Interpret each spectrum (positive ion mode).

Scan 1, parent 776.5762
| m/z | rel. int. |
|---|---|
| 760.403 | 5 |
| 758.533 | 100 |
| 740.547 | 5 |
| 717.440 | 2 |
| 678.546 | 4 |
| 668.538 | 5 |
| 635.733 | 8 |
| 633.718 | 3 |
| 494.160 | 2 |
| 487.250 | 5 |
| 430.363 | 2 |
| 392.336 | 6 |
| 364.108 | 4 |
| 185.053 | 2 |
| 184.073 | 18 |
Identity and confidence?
Tentative composition C42H83NO9P+. Much of the strong signal is not assigned to this ion. Retention 37.2 min.

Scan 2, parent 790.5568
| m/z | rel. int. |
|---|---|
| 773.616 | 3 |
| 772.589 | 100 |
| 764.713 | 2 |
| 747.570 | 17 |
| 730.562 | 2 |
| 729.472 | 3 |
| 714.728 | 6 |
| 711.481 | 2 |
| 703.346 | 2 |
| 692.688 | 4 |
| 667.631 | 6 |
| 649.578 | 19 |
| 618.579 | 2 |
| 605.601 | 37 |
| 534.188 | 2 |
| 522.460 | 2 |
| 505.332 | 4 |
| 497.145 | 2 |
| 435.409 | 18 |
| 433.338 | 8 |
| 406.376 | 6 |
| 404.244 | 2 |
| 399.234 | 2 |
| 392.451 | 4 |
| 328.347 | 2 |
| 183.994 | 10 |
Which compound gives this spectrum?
Tentative composition C42H81NO10P+. A better scan would help confirm this. Much of the strong signal is not assigned to this ion. Retention 38.1 min.

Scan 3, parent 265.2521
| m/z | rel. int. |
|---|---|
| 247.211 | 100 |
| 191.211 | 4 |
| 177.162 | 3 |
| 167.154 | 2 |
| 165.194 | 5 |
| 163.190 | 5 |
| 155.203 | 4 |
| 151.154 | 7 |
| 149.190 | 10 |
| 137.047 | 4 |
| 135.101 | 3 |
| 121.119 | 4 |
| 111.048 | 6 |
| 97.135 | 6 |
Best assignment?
Tentative composition C18H33O+. A better scan would help confirm this. Much of the strong signal is not assigned to this ion. Retention 38.5 min.

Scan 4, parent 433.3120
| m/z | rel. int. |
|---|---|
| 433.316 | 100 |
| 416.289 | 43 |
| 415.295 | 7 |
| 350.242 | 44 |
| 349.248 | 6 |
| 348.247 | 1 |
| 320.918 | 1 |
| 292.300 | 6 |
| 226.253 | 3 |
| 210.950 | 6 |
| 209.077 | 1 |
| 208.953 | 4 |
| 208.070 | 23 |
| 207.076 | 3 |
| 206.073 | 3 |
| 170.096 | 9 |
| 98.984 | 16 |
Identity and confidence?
Fragments with one fitting formula: 170.096 C12H12N+. Tentative formulas, best first: C22H42N4NaO3+ (76% of fragment height). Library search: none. Retention 38.8 min.

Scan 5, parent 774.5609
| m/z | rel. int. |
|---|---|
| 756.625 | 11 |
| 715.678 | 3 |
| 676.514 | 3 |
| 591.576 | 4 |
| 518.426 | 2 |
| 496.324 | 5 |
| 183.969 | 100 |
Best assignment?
Tentative composition C42H81NO9P+. Much of the strong signal is not assigned to this ion. Retention 39.0 min.

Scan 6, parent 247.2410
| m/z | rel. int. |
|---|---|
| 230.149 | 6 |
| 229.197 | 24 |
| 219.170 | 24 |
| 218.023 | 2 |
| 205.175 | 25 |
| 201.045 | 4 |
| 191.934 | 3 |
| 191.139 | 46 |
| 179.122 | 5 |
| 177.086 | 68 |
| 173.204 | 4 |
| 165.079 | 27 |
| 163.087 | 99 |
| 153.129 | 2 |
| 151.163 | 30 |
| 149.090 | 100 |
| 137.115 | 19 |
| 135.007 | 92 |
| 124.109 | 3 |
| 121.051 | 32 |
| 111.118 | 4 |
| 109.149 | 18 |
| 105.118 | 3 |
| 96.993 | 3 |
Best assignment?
The ion is C18H31+. A better scan would help confirm this. Much of the strong signal is not assigned to this ion. Retention 40.0 min.

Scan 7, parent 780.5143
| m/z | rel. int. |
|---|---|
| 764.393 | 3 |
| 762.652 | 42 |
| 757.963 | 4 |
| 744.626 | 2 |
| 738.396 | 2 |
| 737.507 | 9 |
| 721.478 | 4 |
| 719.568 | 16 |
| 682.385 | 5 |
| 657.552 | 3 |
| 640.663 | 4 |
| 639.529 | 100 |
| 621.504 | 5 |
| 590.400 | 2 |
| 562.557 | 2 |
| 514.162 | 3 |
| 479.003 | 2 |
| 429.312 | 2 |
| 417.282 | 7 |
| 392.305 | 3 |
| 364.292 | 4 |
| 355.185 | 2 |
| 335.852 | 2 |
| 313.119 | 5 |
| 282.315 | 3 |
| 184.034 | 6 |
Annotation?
Tentative composition C43H75NO9P+. A better scan would help confirm this. Retention 40.3 min.

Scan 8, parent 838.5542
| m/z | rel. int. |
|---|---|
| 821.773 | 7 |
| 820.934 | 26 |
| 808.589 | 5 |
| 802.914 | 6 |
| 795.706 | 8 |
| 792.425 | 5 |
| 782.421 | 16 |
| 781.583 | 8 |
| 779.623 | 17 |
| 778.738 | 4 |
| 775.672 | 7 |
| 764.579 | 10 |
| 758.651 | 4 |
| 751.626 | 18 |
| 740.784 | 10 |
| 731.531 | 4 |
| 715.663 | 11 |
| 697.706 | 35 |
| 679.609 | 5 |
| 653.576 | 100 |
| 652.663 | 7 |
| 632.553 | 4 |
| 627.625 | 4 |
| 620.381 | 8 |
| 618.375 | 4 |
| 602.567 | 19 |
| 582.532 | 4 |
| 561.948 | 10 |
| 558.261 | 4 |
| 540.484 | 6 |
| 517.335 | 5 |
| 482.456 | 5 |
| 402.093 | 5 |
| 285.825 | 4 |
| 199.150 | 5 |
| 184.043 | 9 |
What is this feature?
Tentative composition C46H81NO10P+. Another ion of the same compound would help confirm this. Retention 41.2 min.

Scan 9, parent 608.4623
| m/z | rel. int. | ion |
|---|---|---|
| 591.114 | 4 |  |
| 590.455 | 100 | C32H65NO6P+ (H2O lost) |
| 563.574 | 3 |  |
| 184.009 | 14 |  |
What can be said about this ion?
Probably LPC 24:0, C32H66NO7P, as [M+H]+. Retention 43.2 min.

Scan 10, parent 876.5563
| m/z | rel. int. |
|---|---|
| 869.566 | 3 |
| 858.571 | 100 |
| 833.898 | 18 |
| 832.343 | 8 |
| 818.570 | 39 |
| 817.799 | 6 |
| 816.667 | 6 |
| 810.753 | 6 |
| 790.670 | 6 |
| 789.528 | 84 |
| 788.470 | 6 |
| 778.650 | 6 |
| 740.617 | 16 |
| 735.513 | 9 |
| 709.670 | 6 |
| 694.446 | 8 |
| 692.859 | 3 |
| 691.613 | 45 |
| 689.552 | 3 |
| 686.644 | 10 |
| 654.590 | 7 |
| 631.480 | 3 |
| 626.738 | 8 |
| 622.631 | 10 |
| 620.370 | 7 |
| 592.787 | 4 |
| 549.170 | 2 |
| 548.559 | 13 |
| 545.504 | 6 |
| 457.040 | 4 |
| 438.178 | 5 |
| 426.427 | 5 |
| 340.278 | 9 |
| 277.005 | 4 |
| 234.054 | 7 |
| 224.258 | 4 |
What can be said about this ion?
Tentative composition C45H83NO13P+. Retention 43.5 min.

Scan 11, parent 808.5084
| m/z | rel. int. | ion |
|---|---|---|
| 790.701 | 3 |  |
| 710.592 | 9 |  |
| 667.631 | 5 |  |
| 623.519 | 100 |  |
| 590.343 | 24 | C29H53NO9P+ |
| 589.340 | 21 |  |
| 588.345 | 4 | C33H51NO6P+ |
| 372.206 | 5 |  |
| 371.086 | 9 |  |
| 370.228 | 8 |  |
| 313.270 | 2 |  |
| 241.104 | 3 |  |
| 183.949 | 9 |  |
Best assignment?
Likely formula C44H74NO10P ([M+H]+, ion C44H75NO10P+). Class: Glycerophospholipids. A better scan would help confirm this. Retention 44.0 min.

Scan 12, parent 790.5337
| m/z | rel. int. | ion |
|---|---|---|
| 667.529 | 15 | C43H71O5+ |
| 649.515 | 27 |  |
| 365.247 | 49 | C25H33O2+ |
| 341.304 | 87 | C21H41O3+ |
| 309.221 | 39 | C22H29O+ |
| 291.210 | 18 | C22H27+ |
| 281.227 | 17 | C21H29+ |
| 267.210 | 22 | C20H27+ |
| 213.164 | 15 | C16H21+ |
| 211.148 | 21 | C16H19+ |
| 209.131 | 17 |  |
| 199.148 | 16 | C15H19+ |
| 197.132 | 21 | C15H17+ |
| 184.073 | 100 | C5H15NO4P+ |
| 183.117 | 22 | C14H15+ |
| 181.102 | 18 | C14H13+ |
| 173.132 | 15 | C13H17+ |
| 171.117 | 21 | C13H15+ |
| 169.101 | 34 | C13H13+ |
| 159.116 | 20 | C12H15+ |
| 157.101 | 26 | C12H13+ |
| 155.085 | 25 | C12H11+ |
| 147.117 | 15 | C11H15+ |
| 145.101 | 27 | C11H13+ |
| 143.085 | 30 | C11H11+ |
| 133.101 | 18 | C10H13+ |
| 131.085 | 37 | C10H11+ |
| 129.070 | 36 | C10H9+ |
| 119.085 | 26 | C9H11+ |
| 117.069 | 36 | C9H9+ |
| 109.101 | 27 | C8H13+ |
| 107.086 | 18 | C8H11+ |
| 105.070 | 31 | C8H9+ |
| 95.085 | 42 | C7H11+ |
| 93.070 | 26 | C7H9+ |
| 91.054 | 33 | C7H7+ |
What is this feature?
Tentative composition C45H77NO8P+. Retention 44.3 min.

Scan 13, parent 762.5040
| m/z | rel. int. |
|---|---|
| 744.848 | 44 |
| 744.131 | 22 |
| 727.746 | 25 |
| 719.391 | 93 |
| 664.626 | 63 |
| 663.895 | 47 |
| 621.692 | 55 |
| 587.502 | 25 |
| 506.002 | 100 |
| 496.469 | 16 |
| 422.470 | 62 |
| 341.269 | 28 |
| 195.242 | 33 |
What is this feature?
The ion is C43H73NO8P+. A better scan would help confirm this. Retention 45.2 min.

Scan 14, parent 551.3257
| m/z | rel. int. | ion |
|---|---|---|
| 495.264 | 14 | C30H40O4P+ (C4H8 lost) |
| 439.202 | 100 | C26H32O4P+ |
| 383.139 | 29 | C22H24O4P+ |
| 327.077 | 3 |  |
Identity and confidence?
[M+H]+ of C34H47O4P; best candidate, uncertain: bis(2,4-ditert-butylphenyl) phenyl phosphate, CC(C)(C)c1ccc(OP(=O)(Oc2ccccc2)Oc2ccc(C(C)(C)C)cc2C(C)(C)C)c(C(C)(C)C)c1. Class: Organic phosphoric acids and derivatives. Retention 45.5 min.
Candidates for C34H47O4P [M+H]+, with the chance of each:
- bis(2,4-ditert-butylphenyl) phenyl phosphate, CC(C)(C)c1ccc(OP(=O)(Oc2ccccc2)Oc2ccc(C(C)(C)C)cc2C(C)(C)C)c(C(C)(C)C)c1 (55%)
- none of these (45%)

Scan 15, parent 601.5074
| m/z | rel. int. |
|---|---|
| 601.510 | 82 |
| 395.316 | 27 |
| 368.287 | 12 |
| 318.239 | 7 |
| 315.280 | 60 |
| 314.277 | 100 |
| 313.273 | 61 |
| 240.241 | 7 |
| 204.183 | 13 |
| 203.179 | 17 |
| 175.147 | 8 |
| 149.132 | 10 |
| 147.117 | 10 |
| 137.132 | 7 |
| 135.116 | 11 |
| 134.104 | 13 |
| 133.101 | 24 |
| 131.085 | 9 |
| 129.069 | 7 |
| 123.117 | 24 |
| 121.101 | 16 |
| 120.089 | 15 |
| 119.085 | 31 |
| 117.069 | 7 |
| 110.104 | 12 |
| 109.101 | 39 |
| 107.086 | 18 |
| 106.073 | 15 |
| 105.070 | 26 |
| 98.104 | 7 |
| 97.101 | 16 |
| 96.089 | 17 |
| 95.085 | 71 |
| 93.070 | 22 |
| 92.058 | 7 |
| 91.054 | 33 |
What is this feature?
Fragments with one fitting formula: 149.132 C11H17+, 147.117 C11H15+, 137.132 C10H17+, 135.116 C10H15+, 133.101 C10H13+, 131.085 C10H11+, 129.069 C10H9+, 123.117 C9H15+, 121.101 C9H13+, 119.085 C9H11+, 117.069 C9H9+, 109.101 C8H13+, 107.086 C8H11+, 105.070 C8H9+, 97.101 C7H13+, 95.085 C7H11+, 93.070 C7H9+, 91.054 C7H7+. No formula scored well. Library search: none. Retention 45.7 min.

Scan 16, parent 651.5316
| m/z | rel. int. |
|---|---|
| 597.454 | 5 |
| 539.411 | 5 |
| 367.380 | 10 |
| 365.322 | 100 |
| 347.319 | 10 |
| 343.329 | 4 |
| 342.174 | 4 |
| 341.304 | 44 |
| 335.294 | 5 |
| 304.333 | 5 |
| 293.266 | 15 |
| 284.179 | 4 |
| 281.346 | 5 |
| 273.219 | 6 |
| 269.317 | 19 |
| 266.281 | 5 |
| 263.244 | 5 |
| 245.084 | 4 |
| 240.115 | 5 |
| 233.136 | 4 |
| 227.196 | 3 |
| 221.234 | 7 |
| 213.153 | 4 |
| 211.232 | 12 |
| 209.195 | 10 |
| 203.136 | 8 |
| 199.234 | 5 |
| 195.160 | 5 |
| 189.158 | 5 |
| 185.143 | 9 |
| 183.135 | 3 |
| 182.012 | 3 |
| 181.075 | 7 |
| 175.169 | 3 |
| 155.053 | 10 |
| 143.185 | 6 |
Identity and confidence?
The ion is C43H71O4+. A better scan would help confirm this. Retention 46.3 min.

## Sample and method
Organism or sample type: Mus musculus
Acquired on: LTQ Orbitrap Velos
Material: brain cortex
Method: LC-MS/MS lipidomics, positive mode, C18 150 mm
Treatment: West Nile virus E218A mutant
Strain: C57BL/6J
Time: 4 days
Extract: MPLEx chloroform/methanol, lipid phase
Data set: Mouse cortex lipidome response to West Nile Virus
